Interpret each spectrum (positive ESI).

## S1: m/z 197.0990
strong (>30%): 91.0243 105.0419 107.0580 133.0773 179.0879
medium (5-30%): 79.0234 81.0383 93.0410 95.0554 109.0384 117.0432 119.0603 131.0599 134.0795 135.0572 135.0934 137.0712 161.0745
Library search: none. No confident formula. Losses from the precursor: H2O to 179.0879. RT = 179 s

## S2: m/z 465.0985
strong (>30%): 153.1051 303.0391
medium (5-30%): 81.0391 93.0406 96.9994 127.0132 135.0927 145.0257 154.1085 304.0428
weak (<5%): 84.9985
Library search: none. No confident formula. RT = 179 s

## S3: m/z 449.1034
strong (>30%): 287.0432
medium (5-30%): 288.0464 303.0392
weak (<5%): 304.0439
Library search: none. Candidate ion formulas, none certain: C20H23N2O6P2+, score 0.11. RT = 186 s

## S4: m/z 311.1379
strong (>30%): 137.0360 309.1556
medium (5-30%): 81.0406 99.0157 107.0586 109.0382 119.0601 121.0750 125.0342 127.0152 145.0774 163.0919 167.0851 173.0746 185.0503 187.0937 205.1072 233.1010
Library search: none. No confident formula. Low-mass fragments fit 125.0342 C5H5N2O2+, 119.0601 C7H7N2+. RT = 187 s

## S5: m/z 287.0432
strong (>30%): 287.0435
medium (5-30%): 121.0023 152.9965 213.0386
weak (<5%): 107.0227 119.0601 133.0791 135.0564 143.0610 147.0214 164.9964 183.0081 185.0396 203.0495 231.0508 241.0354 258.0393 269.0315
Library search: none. No confident formula. Losses from the precursor: H2O to 269.0315. Low-mass fragments fit 119.0601 C7H7N2+. RT = 195 s

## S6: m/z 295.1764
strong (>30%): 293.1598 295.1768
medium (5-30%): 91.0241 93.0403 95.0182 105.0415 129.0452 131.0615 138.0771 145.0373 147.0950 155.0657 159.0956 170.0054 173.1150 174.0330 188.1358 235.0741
Best ion formula, uncertain: C14H31O2S2+. This scan alone may not settle the call. RT = 199 s

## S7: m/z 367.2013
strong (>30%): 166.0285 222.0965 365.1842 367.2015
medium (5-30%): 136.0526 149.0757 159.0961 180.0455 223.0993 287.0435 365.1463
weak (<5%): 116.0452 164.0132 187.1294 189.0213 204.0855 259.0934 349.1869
Best ion formula, uncertain: C22H27N2O3+. This scan alone may not settle the call. RT = 202 s

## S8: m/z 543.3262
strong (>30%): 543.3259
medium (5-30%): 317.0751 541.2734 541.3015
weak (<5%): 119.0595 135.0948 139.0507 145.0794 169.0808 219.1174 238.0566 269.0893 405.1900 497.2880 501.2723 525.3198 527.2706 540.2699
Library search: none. No confident formula. Low-mass fragments fit 139.0507 C6H7N2O2+. RT = 203 s

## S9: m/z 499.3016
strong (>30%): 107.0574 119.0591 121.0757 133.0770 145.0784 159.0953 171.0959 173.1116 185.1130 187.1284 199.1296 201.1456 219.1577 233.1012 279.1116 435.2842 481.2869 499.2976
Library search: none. No confident formula. Losses from the precursor: CH2O2 + H2O to 435.2842. Low-mass fragments fit 121.0757 C7H9N2+. RT = 210 s

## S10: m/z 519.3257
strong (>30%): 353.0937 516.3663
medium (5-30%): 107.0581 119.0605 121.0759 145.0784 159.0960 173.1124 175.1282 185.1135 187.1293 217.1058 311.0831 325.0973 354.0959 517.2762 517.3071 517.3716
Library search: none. No confident formula. Low-mass fragments fit 121.0759 C7H9N2+, 119.0605 C7H7N2+. RT = 215 s

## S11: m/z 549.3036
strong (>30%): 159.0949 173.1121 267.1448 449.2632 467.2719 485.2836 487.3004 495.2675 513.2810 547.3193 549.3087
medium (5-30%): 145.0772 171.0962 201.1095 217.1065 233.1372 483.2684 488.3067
Best ion formula, uncertain: C28H46NaO9+. This scan alone may not settle the call. RT = 216 s

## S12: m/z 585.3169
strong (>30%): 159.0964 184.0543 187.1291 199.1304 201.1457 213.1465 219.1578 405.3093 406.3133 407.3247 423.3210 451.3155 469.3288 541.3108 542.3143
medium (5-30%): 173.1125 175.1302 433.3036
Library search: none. No confident formula. RT = 217 s

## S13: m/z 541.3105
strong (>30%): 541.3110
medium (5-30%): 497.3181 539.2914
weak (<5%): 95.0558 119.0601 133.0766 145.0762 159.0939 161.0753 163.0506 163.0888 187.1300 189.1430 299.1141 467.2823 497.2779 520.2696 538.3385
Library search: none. No confident formula. Low-mass fragments fit 145.0762 C9H9N2+, 119.0601 C7H7N2+. RT = 222 s

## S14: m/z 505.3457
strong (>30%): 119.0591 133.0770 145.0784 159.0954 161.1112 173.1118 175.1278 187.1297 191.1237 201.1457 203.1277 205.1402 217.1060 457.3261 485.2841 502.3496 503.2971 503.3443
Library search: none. No confident formula. RT = 224 s

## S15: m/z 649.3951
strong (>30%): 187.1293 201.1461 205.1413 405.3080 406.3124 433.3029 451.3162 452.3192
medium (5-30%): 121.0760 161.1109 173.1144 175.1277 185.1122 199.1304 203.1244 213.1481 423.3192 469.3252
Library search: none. No confident formula. Low-mass fragments fit 121.0760 C7H9N2+. RT = 225 s

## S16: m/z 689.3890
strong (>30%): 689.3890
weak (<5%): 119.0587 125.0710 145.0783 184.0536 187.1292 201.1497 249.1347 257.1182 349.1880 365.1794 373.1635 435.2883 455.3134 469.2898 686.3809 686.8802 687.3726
Best ion formula, uncertain: C36H58NaO11+. This scan alone may not settle the call. RT = 226 s

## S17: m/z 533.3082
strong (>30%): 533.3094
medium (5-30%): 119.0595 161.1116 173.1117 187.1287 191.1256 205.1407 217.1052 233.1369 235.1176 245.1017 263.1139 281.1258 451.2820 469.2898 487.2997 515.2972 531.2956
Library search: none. No confident formula. Losses from the precursor: H2O to 515.2972. RT = 233 s

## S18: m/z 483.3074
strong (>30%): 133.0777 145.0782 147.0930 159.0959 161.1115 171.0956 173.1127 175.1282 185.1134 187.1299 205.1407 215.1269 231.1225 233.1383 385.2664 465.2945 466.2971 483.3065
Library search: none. No confident formula. RT = 243 s

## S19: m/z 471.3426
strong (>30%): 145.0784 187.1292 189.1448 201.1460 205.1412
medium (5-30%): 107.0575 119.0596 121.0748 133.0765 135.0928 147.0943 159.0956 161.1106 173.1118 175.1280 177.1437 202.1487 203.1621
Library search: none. No confident formula. Low-mass fragments fit 133.0765 C8H9N2+. RT = 244 s

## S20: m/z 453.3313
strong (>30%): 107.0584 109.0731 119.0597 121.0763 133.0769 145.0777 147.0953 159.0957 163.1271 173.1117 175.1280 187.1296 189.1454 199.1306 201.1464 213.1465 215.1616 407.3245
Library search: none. No confident formula. Losses from the precursor: CH2O2 to 407.3245. Low-mass fragments fit 121.0763 C7H9N2+. RT = 264 s

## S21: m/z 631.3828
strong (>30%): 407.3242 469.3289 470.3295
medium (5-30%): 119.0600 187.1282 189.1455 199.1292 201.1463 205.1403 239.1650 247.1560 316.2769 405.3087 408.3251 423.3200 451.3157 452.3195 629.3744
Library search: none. No confident formula. Losses from the precursor: C6H10O5 to 469.3289. Low-mass fragments fit 119.0600 C7H7N2+. RT = 271 s

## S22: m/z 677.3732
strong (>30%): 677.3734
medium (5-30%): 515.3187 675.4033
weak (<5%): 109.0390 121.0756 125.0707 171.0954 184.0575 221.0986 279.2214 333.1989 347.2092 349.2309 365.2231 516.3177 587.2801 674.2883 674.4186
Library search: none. No confident formula. Losses from the precursor: C6H10O5 to 515.3187. Low-mass fragments fit 125.0707 C6H9N2O+, 121.0756 C7H9N2+. RT = 297 s

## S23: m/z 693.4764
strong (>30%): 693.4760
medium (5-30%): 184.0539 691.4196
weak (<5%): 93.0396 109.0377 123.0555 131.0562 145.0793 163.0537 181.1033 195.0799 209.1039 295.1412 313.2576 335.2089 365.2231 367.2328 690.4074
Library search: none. No confident formula. Low-mass fragments fit 123.0555 C6H7N2O+. RT = 320 s

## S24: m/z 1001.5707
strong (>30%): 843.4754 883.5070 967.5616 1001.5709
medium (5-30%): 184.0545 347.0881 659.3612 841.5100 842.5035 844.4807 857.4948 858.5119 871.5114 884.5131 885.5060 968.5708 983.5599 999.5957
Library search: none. No confident formula. Losses from the precursor: H2O to 983.5599. RT = 351 s

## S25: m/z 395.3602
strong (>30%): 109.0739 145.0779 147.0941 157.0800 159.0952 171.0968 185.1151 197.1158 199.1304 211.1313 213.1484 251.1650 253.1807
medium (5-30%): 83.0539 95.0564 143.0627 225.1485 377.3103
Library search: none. No confident formula. RT = 352 s

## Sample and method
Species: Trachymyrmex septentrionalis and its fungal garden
MS platform: impact HD
Study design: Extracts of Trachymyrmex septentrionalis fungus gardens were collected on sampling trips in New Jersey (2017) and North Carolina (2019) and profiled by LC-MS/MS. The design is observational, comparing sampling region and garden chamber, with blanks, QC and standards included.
Latitude and longitude as deposited: 35.86 N, 78.76 W
Extract: dichloromethane:methanol 2:1
Material: fungus garden
Title: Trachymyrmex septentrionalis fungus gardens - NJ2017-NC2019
